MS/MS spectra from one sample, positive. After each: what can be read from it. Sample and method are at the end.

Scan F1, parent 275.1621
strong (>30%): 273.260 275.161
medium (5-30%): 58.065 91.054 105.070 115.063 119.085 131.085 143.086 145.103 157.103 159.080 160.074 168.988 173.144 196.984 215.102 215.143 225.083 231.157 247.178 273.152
Neutral losses: C2H4O2 to 215.143. Small ions: 159.080 C11H11O+, 131.085 C10H11+, 119.085 C9H11+, 105.070 C8H9+, 91.054 C7H7+, 58.065 C3H8N+. Eluted at 8.6 min.

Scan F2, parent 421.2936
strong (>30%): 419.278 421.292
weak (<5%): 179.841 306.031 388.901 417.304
Candidate ion formulas, none certain: C25H41O5+ 0.39. Eluted at 8.6 min.

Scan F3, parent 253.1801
strong (>30%): 81.070 [C6H9+] 91.054 [C7H7+] 93.070 [C7H9+] 95.085 [C7H11+] 105.070 [C8H9+] 107.086 [C8H11+] 109.101 [C8H13+] 119.086 [C9H11+] 121.101 [C9H13+] 123.079 [C8H11O+] 133.100 147.117 [C11H15+] 151.112 [C10H15O+] 189.163 [C14H21+ (loss of CH2O2 + H2O)] 207.175 [C14H23O+ (loss of CH2O2)]
medium (5-30%): 79.054 [C6H7+] 95.049 [C6H7O+] 123.117 [C9H15+] 131.085 [C10H11+] 137.097 [C9H13O+] 145.102 235.167
Ion formula probably C15H25O3+. Eluted at 8.7 min.

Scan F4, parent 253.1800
strong (>30%): 81.070 [C6H9+] 91.054 [C7H7+] 93.070 [C7H9+] 95.086 [C7H11+] 105.071 107.086 [C8H11+] 109.101 [C8H13+] 119.086 [C9H11+] 121.102 123.080 [C8H11O+] 131.085 [C10H11+] 145.099 147.116 [C11H15+] 149.095 151.111 [C10H15O+] 189.165 207.175 [C14H23O+ (loss of CH2O2)] 235.166
medium (5-30%): 133.104 137.140 175.151 219.179
Ion formula probably C15H25O3+. Eluted at 8.7 min.

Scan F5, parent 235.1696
strong (>30%): 91.054 [C7H7+] 105.071 [C8H9+] 109.101 [C8H13+] 119.085 [C9H11+] 147.118 156.094 [C12H12+•] 171.115 233.158
medium (5-30%): 81.069 [C6H9+] 107.086 [C8H11+] 121.064 121.101 [C9H13+] 135.080 [C9H11O+] 141.069 145.101 [C11H13+ (loss of C4H10O2)] 151.075 [C9H11O2+ (loss of C6H12)] 157.100 [C12H13+ (loss of C3H10O2)] 159.117 [C12H15+ (loss of C3H8O2)] 161.095 [C11H13O+ (loss of C4H10O)] 184.125 [C14H16+•] 199.148 [C15H19+ (loss of 2 H2O)] 217.158 [C15H21O+ (loss of H2O)]
The ion is C15H23O2+. A better scan would help confirm this. Eluted at 8.7 min.

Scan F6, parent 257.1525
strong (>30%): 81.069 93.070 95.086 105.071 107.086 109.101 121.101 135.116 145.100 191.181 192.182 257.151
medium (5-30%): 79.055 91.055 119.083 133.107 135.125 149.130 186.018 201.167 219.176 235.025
Ion formula probably C17H21O2+. Eluted at 8.7 min.

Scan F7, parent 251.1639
strong (>30%): 91.054 [C7H7+] 93.070 [C7H9+] 105.071 [C8H9+] 107.086 [C8H11+] 147.117 [C11H15+] 151.075 [C9H11O2+] 163.147 [C12H19+ (loss of C3H4O3)]
medium (5-30%): 79.054 [C6H7+] 81.069 [C6H9+] 95.085 [C7H11+] 119.085 [C9H11+] 121.102 [C9H13+] 131.086 [C10H11+] 135.119 145.102 [C11H13+] 148.122 149.098 165.129 175.111 [C12H15O+ (loss of C3H8O2)] 193.125 205.163 251.164 [precursor]
C15H23O3+; most likely C15H22O3 as [M+H]+. No structure assigned. Eluted at 8.9 min.

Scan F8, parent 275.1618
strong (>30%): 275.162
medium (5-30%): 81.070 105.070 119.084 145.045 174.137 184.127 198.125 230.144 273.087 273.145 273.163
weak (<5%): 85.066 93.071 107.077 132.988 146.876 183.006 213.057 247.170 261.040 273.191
Small ions: 105.070 C8H9+, 81.070 C6H9+. Eluted at 8.9 min.

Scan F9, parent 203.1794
strong (>30%): 91.054 [C7H7+] 95.086 [C7H11+] 105.069 [C8H9+ (loss of C7H14)] 119.085 [C9H11+ (loss of C6H12)] 133.101 [C10H13+ (loss of C5H10)] 145.103 147.117 [C11H15+ (loss of C4H8)] 203.179 [precursor]
medium (5-30%): 79.056 81.072 84.960 93.070 [C7H9+] 104.063 [C8H8+•] 109.100 117.072 119.068 120.984 134.011 138.990 146.108 159.119 161.131 [C12H17+ (loss of C3H6)]
The ion is C15H23+. A better scan would help confirm this. Eluted at 9.0 min.
Chance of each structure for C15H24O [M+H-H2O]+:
- 0.30 b-Caryophyllene oxide, C=C1CCC2OC2(C)CCC2C1CC2(C)C
- 0.70 other

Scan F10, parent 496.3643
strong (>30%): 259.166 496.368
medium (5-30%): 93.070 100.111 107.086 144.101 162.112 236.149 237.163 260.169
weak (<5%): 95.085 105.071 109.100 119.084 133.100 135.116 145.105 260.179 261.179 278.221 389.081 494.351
Small ions: 95.085 C7H11+, 93.070 C7H9+. Eluted at 9.0 min.

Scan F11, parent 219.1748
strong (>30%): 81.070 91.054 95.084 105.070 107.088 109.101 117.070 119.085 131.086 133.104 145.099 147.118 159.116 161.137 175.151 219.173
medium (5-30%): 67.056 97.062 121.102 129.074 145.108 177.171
Small ions: 131.086 C10H11+, 119.085 C9H11+, 117.070 C9H9+, 109.101 C8H13+, 91.054 C7H7+, 81.070 C6H9+. Eluted at 9.2 min.

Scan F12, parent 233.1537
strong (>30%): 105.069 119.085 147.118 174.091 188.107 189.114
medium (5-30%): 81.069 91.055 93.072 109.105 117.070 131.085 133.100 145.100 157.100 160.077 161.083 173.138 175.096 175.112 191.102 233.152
Small ions: 131.085 C10H11+, 119.085 C9H11+, 117.070 C9H9+, 105.069 C8H9+, 91.055 C7H7+. Eluted at 9.2 min.

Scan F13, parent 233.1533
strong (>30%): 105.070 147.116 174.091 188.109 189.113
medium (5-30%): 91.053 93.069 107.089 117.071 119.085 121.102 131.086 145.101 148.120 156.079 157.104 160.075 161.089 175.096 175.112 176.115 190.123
The ion is C15H21O2+. Eluted at 9.3 min.

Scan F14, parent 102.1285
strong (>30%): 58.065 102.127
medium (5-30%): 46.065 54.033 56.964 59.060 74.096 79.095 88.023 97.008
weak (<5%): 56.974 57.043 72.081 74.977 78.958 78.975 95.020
Small ions: 74.096 C4H12N+, 72.081 C4H10N+, 58.065 C3H8N+, 46.065 C2H8N+. Eluted at 9.3 min.

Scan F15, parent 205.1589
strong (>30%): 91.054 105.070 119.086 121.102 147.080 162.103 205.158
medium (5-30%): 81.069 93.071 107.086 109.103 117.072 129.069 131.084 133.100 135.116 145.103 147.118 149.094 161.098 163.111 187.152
Ion formula probably C14H21O+. A better scan would help confirm this. Eluted at 9.3 min.

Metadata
Organism: Dictyotales
Instrument: UHPLC-ESI-MS qTof
Preparation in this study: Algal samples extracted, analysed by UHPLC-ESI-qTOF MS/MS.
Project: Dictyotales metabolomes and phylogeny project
